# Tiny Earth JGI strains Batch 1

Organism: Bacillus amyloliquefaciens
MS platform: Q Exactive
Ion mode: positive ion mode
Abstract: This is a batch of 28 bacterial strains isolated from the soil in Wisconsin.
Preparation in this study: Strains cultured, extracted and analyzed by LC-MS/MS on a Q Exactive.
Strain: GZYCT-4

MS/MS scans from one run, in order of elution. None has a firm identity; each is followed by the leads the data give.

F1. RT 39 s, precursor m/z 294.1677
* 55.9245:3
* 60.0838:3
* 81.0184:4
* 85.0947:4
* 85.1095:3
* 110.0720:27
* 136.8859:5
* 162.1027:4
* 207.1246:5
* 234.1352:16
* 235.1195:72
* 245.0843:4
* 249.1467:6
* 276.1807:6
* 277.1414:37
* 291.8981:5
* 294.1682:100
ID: Likely formula C12H19N7O2 ([M+H]+, ion C12H20N7O2+).
Possible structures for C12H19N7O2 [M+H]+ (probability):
  N=C(N)NCCCC1NC(=O)C(Cc2cnc[nH]2)NC1=O (in silico), p=0.20
  none of these, p=0.80
Fragment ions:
  294.1682 C12H20N7O2+ precursor
  277.1414 C12H17N6O2+ (NH3 lost)
  249.1467 C11H17N6O+ (CH3NO lost)
  235.1195 C11H15N4O2+ (CH5N3 lost)
  234.1352 C11H16N5O+ (CH4N2O lost)
  207.1246 C10H15N4O+ (C2H5N3O lost)
  162.1027 C9H12N3+
  110.0720 C5H8N3+

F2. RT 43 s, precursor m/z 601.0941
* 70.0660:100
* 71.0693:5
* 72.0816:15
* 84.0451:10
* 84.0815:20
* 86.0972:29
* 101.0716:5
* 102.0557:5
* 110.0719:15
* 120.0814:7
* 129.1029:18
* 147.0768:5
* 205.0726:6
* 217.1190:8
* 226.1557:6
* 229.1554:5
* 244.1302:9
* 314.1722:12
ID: Small ions: 147.0768 C5H11N2O3+, 129.1029 C6H13N2O+, 120.0814 C8H10N+, 110.0719 C5H8N3+, 101.0716 C4H9N2O+, 86.0972 C5H12N+, 84.0815 C5H10N+, 84.0451 C4H6NO+. Commonly read as 86.0972 (leucine or isoleucine immonium), 84.0815 (lysine or pipecolate immonium), though other structures fit. Formula: undetermined. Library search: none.

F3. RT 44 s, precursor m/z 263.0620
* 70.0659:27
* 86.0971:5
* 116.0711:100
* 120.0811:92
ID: Ranked ion formulas (unconfirmed): C10H16ClN2O2S+ 0.24. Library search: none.

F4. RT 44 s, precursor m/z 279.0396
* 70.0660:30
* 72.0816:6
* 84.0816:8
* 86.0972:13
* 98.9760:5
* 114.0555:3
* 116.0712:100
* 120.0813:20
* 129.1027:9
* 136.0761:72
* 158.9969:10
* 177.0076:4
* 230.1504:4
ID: Small ions: 116.0712 C5H10NO2+, 84.0816 C5H10N+. Formula: undetermined. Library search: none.

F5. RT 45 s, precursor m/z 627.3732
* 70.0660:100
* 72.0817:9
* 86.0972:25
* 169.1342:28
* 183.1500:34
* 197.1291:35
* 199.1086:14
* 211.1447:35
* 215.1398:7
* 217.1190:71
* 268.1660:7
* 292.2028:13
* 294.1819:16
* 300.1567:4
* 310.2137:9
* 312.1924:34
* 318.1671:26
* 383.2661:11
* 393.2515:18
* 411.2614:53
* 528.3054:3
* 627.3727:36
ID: Tentatively CCC(C)C(NC(=O)C1CCCN1C(=O)C(N)C(C)C)C(=O)NC(C(=O)N1CCCC1C(=O)NC(C(=O)O)C(C)O)C(C)O or a related isomer (C29H50N6O9, [M+H]+). Class: Polypeptides.
Possible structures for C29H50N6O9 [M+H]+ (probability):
  CCC(C)C(NC(=O)C1CCCN1C(=O)C(N)C(C)C)C(=O)NC(C(=O)N1CCCC1C(=O)NC(C(=O)O)C(C)O)C(C)O, p=0.12
  CC(C)CC(NC(=O)C1CCCN1C(=O)C(N)C(C)C)C(=O)NC(C(=O)N1CCCC1C(=O)NC(C(=O)O)C(C)O)C(C)O (in silico), p=0.03
  none of these, p=0.85
Fragment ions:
  627.3727 C29H51N6O9+ precursor
  393.2515 C20H33N4O4+
  318.1671 C13H24N3O6+
  312.1924 C15H26N3O4+
  310.2137 C16H28N3O3+
  300.1567 C13H22N3O5+
  294.1819 C15H24N3O3+
  292.2028 C16H26N3O2+
  268.1660 C13H22N3O3+
  217.1190 C9H17N2O4+
  215.1398 C10H19N2O3+
  211.1447 C11H19N2O2+
  199.1086 C9H15N2O3+
  197.1291 C10H17N2O2+
  183.1500 C10H19N2O+
  169.1342 C9H17N2O+
  86.0972 C5H12N+
  72.0817 C4H10N+
  70.0660 C4H8N+

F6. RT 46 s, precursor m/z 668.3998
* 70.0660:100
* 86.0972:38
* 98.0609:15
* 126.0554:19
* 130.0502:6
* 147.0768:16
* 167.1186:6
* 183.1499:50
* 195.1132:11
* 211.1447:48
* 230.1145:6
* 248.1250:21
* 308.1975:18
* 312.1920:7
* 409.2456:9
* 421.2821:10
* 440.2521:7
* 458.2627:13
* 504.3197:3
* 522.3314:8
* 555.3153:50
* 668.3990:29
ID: Tentatively CCC(C)C(N)C(=O)N1CCCC1C(=O)N1CCCC1C(=O)NC(CC(C)C)C(=O)NC(C(=O)NC(CCC(N)=O)C(=O)O)C(C)O or a related isomer (C31H53N7O9, [M+H]+).
Possible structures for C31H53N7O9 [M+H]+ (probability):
  CCC(C)C(N)C(=O)N1CCCC1C(=O)N1CCCC1C(=O)NC(CC(C)C)C(=O)NC(C(=O)NC(CCC(N)=O)C(=O)O)C(C)O, p=0.20
  none of these, p=0.80
Fragment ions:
  668.3990 C31H54N7O9+ precursor
  555.3153 C25H43N6O8+
  522.3314 C26H44N5O6+
  458.2627 C20H36N5O7+
  440.2521 C20H34N5O6+
  308.1975 C16H26N3O3+
  248.1250 C9H18N3O5+
  230.1145 C9H16N3O4+
  211.1447 C11H19N2O2+
  195.1132 C10H15N2O2+
  183.1499 C10H19N2O+
  167.1186 C9H15N2O+
  147.0768 C5H11N2O3+
  130.0502 C5H8NO3+
  126.0554 C6H8NO2+
  98.0609 C5H8NO+
  86.0972 C5H12N+
  70.0660 C4H8N+

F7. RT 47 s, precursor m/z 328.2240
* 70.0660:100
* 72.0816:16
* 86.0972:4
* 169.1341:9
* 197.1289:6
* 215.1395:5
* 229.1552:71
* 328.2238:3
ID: Tentatively Diprotin B, CC(C)CC(NC(=O)C1CCCN1C(=O)C(N)C(C)C)C(=O)O or a related isomer (C16H29N3O4, [M+H]+).
Possible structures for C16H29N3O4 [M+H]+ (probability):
  Diprotin B, CC(C)CC(NC(=O)C1CCCN1C(=O)C(N)C(C)C)C(=O)O, p=0.30
  CCC(C)C(NC(=O)C1CCCN1C(=O)C(N)C(C)C)C(=O)O, p=0.11
  none of these, p=0.59
Fragment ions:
  328.2238 C16H30N3O4+ precursor
  229.1552 C11H21N2O3+ (C5H9NO lost)
  215.1395 C10H19N2O3+
  197.1289 C10H17N2O2+
  169.1341 C9H17N2O+
  86.0972 C5H12N+
  72.0816 C4H10N+
  70.0660 C4H8N+

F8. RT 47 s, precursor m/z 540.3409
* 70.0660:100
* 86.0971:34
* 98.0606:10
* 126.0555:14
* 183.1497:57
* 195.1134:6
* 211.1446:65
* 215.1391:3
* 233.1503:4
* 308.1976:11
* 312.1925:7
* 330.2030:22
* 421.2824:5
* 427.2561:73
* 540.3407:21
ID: Tentatively CCC(C)C(N)C(=O)N1CCCC1C(=O)N1CCCC1C(=O)NC(CC(C)C)C(=O)NC(C(=O)O)C(C)O or a related isomer (C26H45N5O7, [M+H]+).
Possible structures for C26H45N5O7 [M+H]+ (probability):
  CCC(C)C(N)C(=O)N1CCCC1C(=O)N1CCCC1C(=O)NC(CC(C)C)C(=O)NC(C(=O)O)C(C)O, p=0.28
  CCC(C)C(N)C(=O)N1CCCC1C(=O)N1CCCC1C(=O)NC(C(=O)NC(C(=O)O)C(C)O)C(C)CC (in silico), p=0.03
  CC(C)CC(N)C(=O)N1CCCC1C(=O)N1CCCC1C(=O)NC(CC(C)C)C(=O)NC(C(=O)O)C(C)O (in silico), p=0.03
  none of these, p=0.66
Fragment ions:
  540.3407 C26H46N5O7+ precursor
  427.2561 C20H35N4O6+
  421.2824 C22H37N4O4+
  330.2030 C15H28N3O5+
  312.1925 C15H26N3O4+
  308.1976 C16H26N3O3+
  233.1503 C10H21N2O4+
  211.1446 C11H19N2O2+
  195.1134 C10H15N2O2+
  183.1497 C10H19N2O+
  126.0555 C6H8NO2+
  98.0606 C5H8NO+
  86.0971 C5H12N+
  70.0660 C4H8N+
